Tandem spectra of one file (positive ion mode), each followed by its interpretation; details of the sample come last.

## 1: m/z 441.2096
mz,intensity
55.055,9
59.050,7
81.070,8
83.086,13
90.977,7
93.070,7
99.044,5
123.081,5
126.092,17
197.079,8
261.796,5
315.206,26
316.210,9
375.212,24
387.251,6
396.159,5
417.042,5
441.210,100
Tentative composition C20H34NaO9+. This scan alone may not settle the call. Observed at 3.8 min.

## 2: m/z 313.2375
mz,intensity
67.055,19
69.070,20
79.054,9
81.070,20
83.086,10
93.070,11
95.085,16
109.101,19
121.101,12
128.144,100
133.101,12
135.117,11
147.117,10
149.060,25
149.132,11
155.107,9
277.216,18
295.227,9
C18H33O4+; most likely C18H32O4 as [M+H]+. No structure assigned. Estimated probability 0.77. Observed at 3.9 min.
Assigned peaks: 67.055 C5H7+; 69.070 C5H9+; 79.054 C6H7+; 81.070 C6H9+; 83.086 C6H11+; 93.070 C7H9+; 95.085 C7H11+; 109.101 C8H13+; 121.101 C9H13+; 133.101 C10H13+; 135.117 C10H15+; 147.117 C11H15+; 149.060 C9H9O2+; 149.132 C11H17+; 155.107 C9H15O2+; 277.216 C18H29O2+ (2 H2O lost); 295.227 C18H31O3+ (H2O lost)

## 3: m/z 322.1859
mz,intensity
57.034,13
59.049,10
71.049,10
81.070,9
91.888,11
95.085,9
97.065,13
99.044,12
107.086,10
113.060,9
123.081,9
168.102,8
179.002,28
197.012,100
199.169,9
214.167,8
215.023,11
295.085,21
Tentative composition C14H28NO7+. This scan alone may not settle the call. Some main peaks are unassigned, so the spectrum may be mixed. Observed at 3.9 min.

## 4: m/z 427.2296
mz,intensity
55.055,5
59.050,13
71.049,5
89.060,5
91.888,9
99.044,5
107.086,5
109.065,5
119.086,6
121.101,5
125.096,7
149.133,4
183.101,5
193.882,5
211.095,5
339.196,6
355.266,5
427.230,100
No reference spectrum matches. No formula scored well. Small ions: 149.133 C11H17+, 125.096 C8H13O+, 121.101 C9H13+, 119.086 C9H11+, 109.065 C7H9O+, 107.086 C8H11+, 99.044 C5H7O2+, 89.060 C4H9O2+, 71.049 C4H7O+, 59.050 C3H7O+, 55.055 C4H7+. Commonly read as 89.060 (polyethylene glycol unit), though other structures fit. Observed at 3.9 min.

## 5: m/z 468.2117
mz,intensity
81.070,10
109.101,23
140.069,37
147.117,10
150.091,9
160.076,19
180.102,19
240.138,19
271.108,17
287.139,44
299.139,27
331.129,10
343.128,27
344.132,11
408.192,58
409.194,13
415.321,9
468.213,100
The ion is C25H30N3O6+. This scan alone may not settle the call. Estimated probability 0.92. Observed at 3.9 min.
Assigned peaks: 81.070 C6H9+; 109.101 C8H13+; 147.117 C11H15+; 150.091 C9H12NO+; 160.076 C10H10NO+; 180.102 C10H14NO2+; 240.138 C16H18NO+; 271.108 C15H15N2O3+; 287.139 C16H19N2O3+; 299.139 C17H19N2O3+; 331.129 C17H19N2O5+; 343.128 C18H19N2O5+; 408.192 C23H26N3O4+ (C2H4O2 lost); 468.213 C25H30N3O6+ precursor

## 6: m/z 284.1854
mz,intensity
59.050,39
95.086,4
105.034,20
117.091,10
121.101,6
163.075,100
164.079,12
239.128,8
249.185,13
Tentative composition C15H26NO4+. Some main peaks are unassigned, so the spectrum may be mixed. Observed at 3.9 min.

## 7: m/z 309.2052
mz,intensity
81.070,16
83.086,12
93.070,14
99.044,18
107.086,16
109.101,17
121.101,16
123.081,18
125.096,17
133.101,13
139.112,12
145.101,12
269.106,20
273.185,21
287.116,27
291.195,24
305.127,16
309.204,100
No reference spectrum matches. No formula scored well. Neutral losses: H2O to 291.195, 2 H2O to 273.185. Small ions: 145.101 C11H13+, 139.112 C9H15O+, 133.101 C10H13+, 125.096 C8H13O+, 123.081 C8H11O+, 121.101 C9H13+, 109.101 C8H13+, 107.086 C8H11+, 99.044 C5H7O2+, 93.070 C7H9+, 83.086 C6H11+, 81.070 C6H9+. Observed at 3.9 min.

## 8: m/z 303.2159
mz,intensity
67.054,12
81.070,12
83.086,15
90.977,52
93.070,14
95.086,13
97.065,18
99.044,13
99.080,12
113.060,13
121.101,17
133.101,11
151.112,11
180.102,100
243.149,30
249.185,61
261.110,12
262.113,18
Tentative composition C16H31O5+. Estimated probability 0.67. Observed at 4.0 min.
Assigned peaks: 67.054 C5H7+; 81.070 C6H9+; 83.086 C6H11+; 93.070 C7H9+; 95.086 C7H11+; 97.065 C6H9O+; 99.044 C5H7O2+; 99.080 C6H11O+; 113.060 C6H9O2+; 121.101 C9H13+; 133.101 C10H13+; 151.112 C10H15O+; 249.185 C16H25O2+ (3 H2O lost)
